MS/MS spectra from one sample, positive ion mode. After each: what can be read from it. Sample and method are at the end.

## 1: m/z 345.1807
105.033 | 4 "C7H5O+" / 109.096 | 1 / 125.062 | 1 / 153.084 | 1 / 153.168 | 1 / 163.075 | 19 "C10H11O2+ (loss of C9H14N2O2)" / 164.079 | 1 / 197.023 | 2 /
223.066 | 2 / 233.054 | 5 / 237.023 | 2 / 288.740 | 1 / 289.117 | 5 "C15H17N2O4+ (loss of C4H8)" / 292.240 | 2 / 309.257 | 1 / 343.144 | 1 /
343.243 | 2 / 345.181 | 100 "C19H25N2O4+ (precursor)"
What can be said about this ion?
Likely formula C19H24N2O4 ([M+H]+, ion C19H25N2O4+). Retention 340 s.

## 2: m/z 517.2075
113.063 | 6 / 149.060 | 100 "C9H9O2+" / 150.066 | 13 / 193.086 | 30 "C11H13O3+" / 307.096 | 5 "C19H15O4+" / 307.123 | 7 / 351.147 | 8
Best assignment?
Best ion formula, uncertain: C27H33O10+. Retention 340 s.
Ranked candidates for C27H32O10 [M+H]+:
  O=C(CCCC(=O)OCCOCCOC(=O)c1ccccc1)OCCOCCOC(=O)c1ccccc1 (in silico): 0.17
  other: 0.83

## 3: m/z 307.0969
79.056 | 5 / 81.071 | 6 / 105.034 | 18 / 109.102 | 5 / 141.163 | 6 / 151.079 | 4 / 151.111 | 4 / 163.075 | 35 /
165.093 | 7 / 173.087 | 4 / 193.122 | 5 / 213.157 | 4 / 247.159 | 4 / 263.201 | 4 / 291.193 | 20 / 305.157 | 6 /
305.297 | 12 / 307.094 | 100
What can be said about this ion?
Best ion formula, uncertain: C14H16ClN4O2+. A better scan would help confirm this. Retention 341 s.

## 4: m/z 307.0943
81.070 | 10 "C6H9+" / 83.086 | 4 "C6H11+" / 91.056 | 3 / 93.069 | 4 "C7H9+" / 95.076 | 2 / 109.103 | 2 / 121.102 | 7 "C9H13+ (loss of C8H3NaO4)" / 123.120 | 2 /
135.117 | 3 / 163.076 | 25 "C10H11O2+ (loss of C7H5NaO2)" / 164.078 | 3 / 165.090 | 3 "C10H13O2+ (loss of C7H3NaO2)" / 249.222 | 3 / 291.202 | 7 / 305.142 | 2 / 305.173 | 2 /
305.297 | 6 / 307.094 | 100 "C17H16NaO4+ (precursor)"
What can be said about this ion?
Best ion formula, uncertain: C17H16NaO4+. Retention 341 s.
Ranked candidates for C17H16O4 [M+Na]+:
  Flavokawain b, COc1cc(O)c(C(=O)C=Cc2ccccc2)c(OC)c1: 0.34
  COc1cc(O)c2c(c1C)OC(c1ccccc1)CC2=O: 0.05
  Alpinetin Methyl Ether, COc1cc(OC)c2c(c1)OC(c1ccccc1)CC2=O: 0.04
  Comptonin, COc1c(C)c(O)cc2c1C(=O)CC(c1ccccc1)O2: 0.03
  phenyl (E)-3-(2,5-dimethoxyphenyl)prop-2-enoate, COc1ccc(OC)c(C=CC(=O)Oc2ccccc2)c1: 0.03
  other: 0.51

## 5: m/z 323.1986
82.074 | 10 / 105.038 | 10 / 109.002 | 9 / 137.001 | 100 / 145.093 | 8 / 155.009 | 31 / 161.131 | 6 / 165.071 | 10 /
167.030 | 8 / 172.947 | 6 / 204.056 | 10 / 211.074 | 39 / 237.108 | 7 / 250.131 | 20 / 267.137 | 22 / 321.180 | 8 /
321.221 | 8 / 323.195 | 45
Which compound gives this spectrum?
Best ion formula, uncertain: C15H32O5P+. A better scan would help confirm this. Retention 341 s.

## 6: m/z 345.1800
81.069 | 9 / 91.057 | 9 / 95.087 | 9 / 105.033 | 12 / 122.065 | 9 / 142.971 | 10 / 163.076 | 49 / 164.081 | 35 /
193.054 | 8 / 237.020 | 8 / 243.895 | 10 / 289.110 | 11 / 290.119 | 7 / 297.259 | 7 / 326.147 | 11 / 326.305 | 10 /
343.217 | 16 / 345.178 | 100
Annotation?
Best ion formula, uncertain: C19H25N2O4+. A better scan would help confirm this. Retention 342 s.

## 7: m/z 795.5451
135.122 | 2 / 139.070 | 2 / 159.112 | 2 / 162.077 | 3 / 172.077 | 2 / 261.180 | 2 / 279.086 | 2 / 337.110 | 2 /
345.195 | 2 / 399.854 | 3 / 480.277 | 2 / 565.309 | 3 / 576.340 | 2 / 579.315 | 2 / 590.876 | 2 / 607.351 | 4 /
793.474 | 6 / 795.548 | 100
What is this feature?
Best ion formula, uncertain: C39H80NaO14+. This ion alone may not settle the call. Retention 344 s.

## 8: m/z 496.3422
81.071 | 8 / 86.096 | 8 "C5H12N+" / 104.110 | 29 / 105.107 | 10 / 112.086 | 9 / 123.027 | 9 / 125.001 | 11 / 139.049 | 9 /
184.075 | 100 "C12H10NO+" / 193.157 | 10 / 212.159 | 9 / 243.146 | 11 / 324.206 | 8 / 377.725 | 9 / 424.215 | 8 / 493.275 | 9 /
494.734 | 8 / 496.337 | 88 "C24H51NO7P+ (precursor)"
Identity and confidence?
Best ion formula, uncertain: C24H51NO7P+. Likely class: Glycerophospholipids. Retention 344 s.

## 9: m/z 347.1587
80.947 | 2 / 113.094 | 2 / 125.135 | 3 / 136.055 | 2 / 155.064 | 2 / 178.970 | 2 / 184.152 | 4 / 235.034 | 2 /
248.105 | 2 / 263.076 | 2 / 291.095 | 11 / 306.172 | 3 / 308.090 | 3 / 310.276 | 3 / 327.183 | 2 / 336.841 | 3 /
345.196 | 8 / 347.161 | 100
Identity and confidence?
Best ion formula, uncertain: C14H29NaO6P+. A better scan would help confirm this. Retention 345 s.

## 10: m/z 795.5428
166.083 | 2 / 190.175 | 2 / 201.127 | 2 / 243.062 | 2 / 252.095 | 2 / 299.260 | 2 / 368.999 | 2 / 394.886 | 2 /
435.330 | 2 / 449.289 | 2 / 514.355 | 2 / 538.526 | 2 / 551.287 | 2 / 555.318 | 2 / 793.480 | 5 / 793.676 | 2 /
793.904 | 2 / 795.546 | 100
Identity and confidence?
Ion formula C39H80NaO14+; adduct and structure open. This ion alone may not settle the call. Retention 345 s.

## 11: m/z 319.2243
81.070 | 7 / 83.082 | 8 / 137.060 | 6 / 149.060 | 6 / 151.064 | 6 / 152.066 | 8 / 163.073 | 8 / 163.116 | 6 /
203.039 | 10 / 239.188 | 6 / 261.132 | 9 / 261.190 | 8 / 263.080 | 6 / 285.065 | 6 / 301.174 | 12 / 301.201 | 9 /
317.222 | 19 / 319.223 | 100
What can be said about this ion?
Best ion formula, uncertain: C18H32NaO3+. A better scan would help confirm this. Retention 347 s.

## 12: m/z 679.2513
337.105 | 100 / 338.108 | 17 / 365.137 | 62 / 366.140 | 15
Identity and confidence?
Best ion formula, uncertain: C38H40NaO10+. This ion alone may not settle the call. Retention 347 s.

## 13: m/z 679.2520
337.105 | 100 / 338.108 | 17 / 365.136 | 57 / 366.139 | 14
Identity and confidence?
Best ion formula, uncertain: C38H40NaO10+. This ion alone may not settle the call. Retention 348 s.

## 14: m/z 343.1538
105.034 | 21 "C7H5O+" / 163.075 | 100 "C10H11O2+ (loss of C10H12O3)" / 164.079 | 10
What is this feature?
[M+H]+ of C20H22O5; probably Di(propylene glycol) dibenzoate, CC(COCC(C)OC(=O)c1ccccc1)OC(=O)c1ccccc1 or a near isomer. Likely class: Benzene and substituted derivatives. Retention 348 s.
Ranked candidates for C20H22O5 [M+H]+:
  Di(propylene glycol) dibenzoate, CC(COCC(C)OC(=O)c1ccccc1)OC(=O)c1ccccc1: 0.34
  2-(2-benzoyloxypropoxy)propyl benzoate, CC(COC(=O)c1ccccc1)OCC(C)OC(=O)c1ccccc1: 0.11
  3-(3-benzoyloxypropoxy)propyl benzoate, O=C(OCCCOCCCOC(=O)c1ccccc1)c1ccccc1: 0.10
  2-(1-benzoyloxypropan-2-yloxy)propyl benzoate, CC(COC(=O)c1ccccc1)OC(C)COC(=O)c1ccccc1: 0.09
  other: 0.36

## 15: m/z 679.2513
337.104 | 100 "C18H18NaO5+" / 338.107 | 19 / 365.135 | 53 "C20H22NaO5+" / 366.141 | 8
Identity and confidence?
Best ion formula, uncertain: C38H40NaO10+. This ion alone may not settle the call. Retention 349 s.

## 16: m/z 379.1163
105.034 | 38 "C7H5O+" / 106.036 | 7 / 126.101 | 5 / 163.076 | 100 "C10H11O2+" / 164.084 | 10 "C10H12O2+•" / 242.120 | 4 / 379.117 | 85 "C20H20NaO6+ (precursor)"
Annotation?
Best ion formula, uncertain: C20H20NaO6+. A better scan would help confirm this. Retention 351 s.

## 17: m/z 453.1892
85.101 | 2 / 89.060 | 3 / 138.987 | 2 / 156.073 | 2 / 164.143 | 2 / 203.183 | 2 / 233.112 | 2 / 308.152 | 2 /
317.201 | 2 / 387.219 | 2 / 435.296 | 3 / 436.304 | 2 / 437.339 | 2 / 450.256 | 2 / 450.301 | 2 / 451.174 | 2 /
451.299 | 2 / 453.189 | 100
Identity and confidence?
Best ion formula, uncertain: C24H30NaO7+. A better scan would help confirm this. Retention 352 s.

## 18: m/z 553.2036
105.033 | 9 "C7H5O+" / 149.060 | 100 "C9H9O2+" / 150.063 | 12 / 193.087 | 22 / 194.092 | 6 / 341.100 | 5 / 553.205 | 88 "C28H34NaO10+ (precursor)"
Identity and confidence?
[M+Na]+ of C28H34O10; best candidate, uncertain: bis[2-(2-benzoyloxyethoxy)ethyl] hexanedioate, O=C(CCCCC(=O)OCCOCCOC(=O)c1ccccc1)OCCOCCOC(=O)c1ccccc1. Retention 354 s.
Ranked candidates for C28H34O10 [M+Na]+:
  bis[2-(2-benzoyloxyethoxy)ethyl] hexanedioate, O=C(CCCCC(=O)OCCOCCOC(=O)c1ccccc1)OCCOCCOC(=O)c1ccccc1: 0.51
  other: 0.49

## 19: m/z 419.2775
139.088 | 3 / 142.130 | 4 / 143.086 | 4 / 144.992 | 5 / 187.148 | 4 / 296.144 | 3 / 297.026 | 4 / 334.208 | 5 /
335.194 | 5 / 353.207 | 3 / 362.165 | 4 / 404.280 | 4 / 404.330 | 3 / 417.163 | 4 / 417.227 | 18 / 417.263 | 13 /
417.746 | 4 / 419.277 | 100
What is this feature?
Best ion formula, uncertain: C25H39O5+. A better scan would help confirm this. Retention 354 s.

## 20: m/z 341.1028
81.070 | 4 "C6H9+" / 105.034 | 35 "C7H5O+" / 121.100 | 5 / 122.058 | 6 / 144.938 | 8 / 149.066 | 5 / 163.075 | 100 "C10H11O2+ (loss of C9H6O4)" / 228.814 | 7 /
240.969 | 5 / 249.177 | 5 / 274.918 | 9 / 299.151 | 4 / 299.174 | 5 / 318.098 | 5 / 322.256 | 4 / 337.100 | 4 /
339.112 | 13
What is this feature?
Best ion formula, uncertain: C19H17O6+. A better scan would help confirm this. Retention 354 s.

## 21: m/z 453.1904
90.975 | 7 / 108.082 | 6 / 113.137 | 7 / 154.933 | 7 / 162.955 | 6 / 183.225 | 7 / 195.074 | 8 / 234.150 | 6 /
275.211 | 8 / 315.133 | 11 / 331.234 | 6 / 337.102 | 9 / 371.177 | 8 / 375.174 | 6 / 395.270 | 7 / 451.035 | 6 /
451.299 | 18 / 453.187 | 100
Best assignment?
Best ion formula, uncertain: C24H30NaO7+. A better scan would help confirm this. Retention 354 s.

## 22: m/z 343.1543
105.034 | 24 "C7H5O+" / 163.076 | 100 "C10H11O2+ (loss of C10H12O3)" / 164.079 | 10
Which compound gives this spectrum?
[M+H]+ of C20H22O5; probably Di(propylene glycol) dibenzoate, CC(COCC(C)OC(=O)c1ccccc1)OC(=O)c1ccccc1 or a near isomer. Likely class: Benzene and substituted derivatives. Retention 356 s.
Ranked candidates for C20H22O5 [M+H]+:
  Di(propylene glycol) dibenzoate, CC(COCC(C)OC(=O)c1ccccc1)OC(=O)c1ccccc1: 0.34
  2-(2-benzoyloxypropoxy)propyl benzoate, CC(COC(=O)c1ccccc1)OCC(C)OC(=O)c1ccccc1: 0.11
  3-(3-benzoyloxypropoxy)propyl benzoate, O=C(OCCCOCCCOC(=O)c1ccccc1)c1ccccc1: 0.10
  2-(1-benzoyloxypropan-2-yloxy)propyl benzoate, CC(COC(=O)c1ccccc1)OC(C)COC(=O)c1ccccc1: 0.09
  other: 0.36

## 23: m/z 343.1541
105.034 | 23 "C7H5O+" / 163.075 | 100 "C10H11O2+ (loss of C10H12O3)" / 164.079 | 10
Which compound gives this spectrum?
[M+H]+ of C20H22O5; probably Di(propylene glycol) dibenzoate, CC(COCC(C)OC(=O)c1ccccc1)OC(=O)c1ccccc1 or a near isomer. Likely class: Benzene and substituted derivatives. Retention 357 s.
Ranked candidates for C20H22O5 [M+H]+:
  Di(propylene glycol) dibenzoate, CC(COCC(C)OC(=O)c1ccccc1)OC(=O)c1ccccc1: 0.34
  2-(2-benzoyloxypropoxy)propyl benzoate, CC(COC(=O)c1ccccc1)OCC(C)OC(=O)c1ccccc1: 0.11
  3-(3-benzoyloxypropoxy)propyl benzoate, O=C(OCCCOCCCOC(=O)c1ccccc1)c1ccccc1: 0.10
  2-(1-benzoyloxypropan-2-yloxy)propyl benzoate, CC(COC(=O)c1ccccc1)OC(C)COC(=O)c1ccccc1: 0.09
  other: 0.36

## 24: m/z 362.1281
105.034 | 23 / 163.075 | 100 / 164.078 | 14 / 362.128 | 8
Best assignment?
Best ion formula, uncertain: C22H21NO2P+. May be an in-source fragment. Retention 358 s.

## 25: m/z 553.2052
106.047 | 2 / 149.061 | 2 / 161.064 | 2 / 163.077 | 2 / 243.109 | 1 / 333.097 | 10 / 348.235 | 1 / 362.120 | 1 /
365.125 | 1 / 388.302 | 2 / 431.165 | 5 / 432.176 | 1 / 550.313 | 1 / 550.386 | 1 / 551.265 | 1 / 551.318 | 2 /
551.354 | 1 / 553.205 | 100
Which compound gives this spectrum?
Best ion formula, uncertain: C28H34NaO10+. A better scan would help confirm this. Retention 359 s.

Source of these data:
Sample origin: Homo sapiens
Acquired on: maXis
Preparation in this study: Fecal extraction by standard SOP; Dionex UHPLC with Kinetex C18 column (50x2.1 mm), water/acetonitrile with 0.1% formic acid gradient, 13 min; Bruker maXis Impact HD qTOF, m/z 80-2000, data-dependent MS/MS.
Material: feces
Project: Danone fermentation study
